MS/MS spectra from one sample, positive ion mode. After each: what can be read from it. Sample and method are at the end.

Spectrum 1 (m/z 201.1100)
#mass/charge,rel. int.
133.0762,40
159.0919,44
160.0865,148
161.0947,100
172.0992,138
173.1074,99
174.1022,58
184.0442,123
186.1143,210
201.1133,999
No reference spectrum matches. No formula scored well. By mass alone: 133.0762 C8H9N2+. Observed at 11.8 min.

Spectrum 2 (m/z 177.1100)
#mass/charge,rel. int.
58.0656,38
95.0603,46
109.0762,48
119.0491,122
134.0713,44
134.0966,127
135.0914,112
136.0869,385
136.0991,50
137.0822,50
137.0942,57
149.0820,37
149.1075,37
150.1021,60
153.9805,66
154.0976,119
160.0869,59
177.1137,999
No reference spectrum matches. No formula scored well. By mass alone: 109.0762 C6H9N2+, 95.0603 C5H7N2+, 58.0656 C3H8N+. Observed at 11.8 min.

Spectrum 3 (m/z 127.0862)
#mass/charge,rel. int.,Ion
57.9353,77,
58.0656,140,C3H8N+ (loss of C3H3NO)
59.0608,818,C2H7N2+ (loss of C4H4O)
68.0498,136,C4H6N+ (loss of C2H5NO)
69.0337,275,C4H5O+ (loss of C2H6N2)
69.0702,74,C5H9+ (loss of CH2N2O)
83.0605,61,C4H7N2+ (loss of C2H4O)
84.0446,105,C4H6NO+ (loss of C2H5N)
84.0556,164,
85.0397,168,C3H5N2O+ (loss of C3H6)
85.0516,60,
85.0586,92,
85.0761,254,C4H9N2+ (loss of C2H2O)
86.0349,234,
86.0600,112,C4H8NO+ (loss of C2H3N)
99.0916,100,C5H11N2+ (loss of CO)
116.9719,109,
127.0868,999,C6H11N2O+ (precursor)
Ion C6H11N2O+, likely [M+H]+ of C6H10N2O; structure open. Confidence 0.89. Observed at 11.8 min.
Candidates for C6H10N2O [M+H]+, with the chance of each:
2,4-dimethyl-4,5-dihydro-1H-pyrimidin-6-one, CC1=NC(C)CC(=O)N1 (0.45)
2-methyl-1,4,5,6-tetrahydro-1,3-diazepin-7-one, CC1=NCCCC(=O)N1 (0.06)
not listed (0.49)

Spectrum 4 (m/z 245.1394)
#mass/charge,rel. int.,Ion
51.9526,144,
162.1028,317,C9H12N3+ (loss of C4H5NO)
163.0977,999,C8H11N4+ (loss of C5H6O)
187.0980,690,C10H11N4+ (loss of C3H6O)
203.1294,749,C11H15N4+ (loss of C2H2O)
Ion C13H17N4O+, likely [M+H]+ of C13H16N4O; structure open. Confidence 0.80. Observed at 11.8 min.
Candidates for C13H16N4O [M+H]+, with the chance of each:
CC(=O)c1c(C)nn(-c2nc(C)cc(C)n2)c1C (0.35)
not listed (0.65)

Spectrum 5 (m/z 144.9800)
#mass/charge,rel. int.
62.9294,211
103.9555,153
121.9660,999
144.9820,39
Reads as inorganic or metal-containing ion. This scan alone may not settle the call. Confidence 0.78. Observed at 11.8 min.

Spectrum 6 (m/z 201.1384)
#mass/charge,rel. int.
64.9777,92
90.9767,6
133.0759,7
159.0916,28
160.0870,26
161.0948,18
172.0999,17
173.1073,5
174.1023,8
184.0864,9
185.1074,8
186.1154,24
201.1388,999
Ion formula probably C13H17N2+. This scan alone may not settle the call. Observed at 11.8 min.

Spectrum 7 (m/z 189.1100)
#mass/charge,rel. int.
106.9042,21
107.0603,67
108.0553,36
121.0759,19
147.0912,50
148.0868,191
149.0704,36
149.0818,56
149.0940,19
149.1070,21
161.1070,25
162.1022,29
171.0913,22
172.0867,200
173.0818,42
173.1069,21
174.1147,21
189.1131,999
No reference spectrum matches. No formula scored well. By mass alone: 121.0759 C7H9N2+, 108.0553 C5H6N3+, 107.0603 C6H7N2+. Observed at 11.8 min.

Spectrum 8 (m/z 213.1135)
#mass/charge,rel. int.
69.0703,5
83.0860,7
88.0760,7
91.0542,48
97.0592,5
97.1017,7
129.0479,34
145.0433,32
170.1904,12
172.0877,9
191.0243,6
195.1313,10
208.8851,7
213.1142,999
Ion formula probably C12H13N4+. This scan alone may not settle the call. Observed at 11.8 min.

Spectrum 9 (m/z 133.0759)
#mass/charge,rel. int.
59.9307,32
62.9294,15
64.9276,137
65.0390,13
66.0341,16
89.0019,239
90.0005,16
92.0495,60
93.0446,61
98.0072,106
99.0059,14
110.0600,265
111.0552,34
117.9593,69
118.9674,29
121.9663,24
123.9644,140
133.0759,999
Composition C8H9N2+; not identified further. Another ion of the same compound would help confirm this. Observed at 11.8 min.

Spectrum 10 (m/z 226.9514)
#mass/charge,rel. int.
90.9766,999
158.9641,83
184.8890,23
Probably not a sample metabolite as such: salt cluster ion, C3HO4F3Na3+. This scan alone may not settle the call. Confidence 0.95. Observed at 11.8 min.

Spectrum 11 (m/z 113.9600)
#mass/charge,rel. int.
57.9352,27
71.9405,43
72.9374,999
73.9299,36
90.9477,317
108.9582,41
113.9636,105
Reads as inorganic or metal-containing ion. Confidence 0.80. Observed at 11.8 min.

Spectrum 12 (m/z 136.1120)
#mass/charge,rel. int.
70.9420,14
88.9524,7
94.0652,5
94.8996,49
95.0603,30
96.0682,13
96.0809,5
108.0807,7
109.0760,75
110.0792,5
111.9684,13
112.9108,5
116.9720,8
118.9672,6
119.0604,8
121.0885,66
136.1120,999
Ion formula probably C9H14N+. Observed at 11.9 min.

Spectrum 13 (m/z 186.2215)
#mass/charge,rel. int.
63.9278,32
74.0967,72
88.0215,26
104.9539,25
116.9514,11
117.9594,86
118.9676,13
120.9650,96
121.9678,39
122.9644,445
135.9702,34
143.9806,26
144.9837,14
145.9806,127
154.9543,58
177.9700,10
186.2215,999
Ion formula probably C12H28N+. Observed at 11.9 min.

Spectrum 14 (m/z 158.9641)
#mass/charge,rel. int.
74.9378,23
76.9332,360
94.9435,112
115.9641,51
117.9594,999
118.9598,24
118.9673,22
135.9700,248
Reads as inorganic or metal-containing ion. Confidence 0.80. Observed at 11.9 min.

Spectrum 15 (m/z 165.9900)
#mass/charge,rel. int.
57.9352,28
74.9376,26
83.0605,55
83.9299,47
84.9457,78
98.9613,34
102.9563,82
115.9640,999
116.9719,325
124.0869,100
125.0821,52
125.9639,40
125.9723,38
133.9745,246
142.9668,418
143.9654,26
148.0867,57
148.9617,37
Reads as inorganic or metal-containing ion. Confidence 0.80. Observed at 11.9 min.

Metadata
Sample origin: Rattus norvegicus
Instrument: Q Exactive
Material: cecum
Extract: 50% MeOH
Method: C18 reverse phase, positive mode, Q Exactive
Setting: site NY
Data set: CMI - SEED - Cecum Metabolomics
Keywords: rat, cecum, SEED, CMI
Accession: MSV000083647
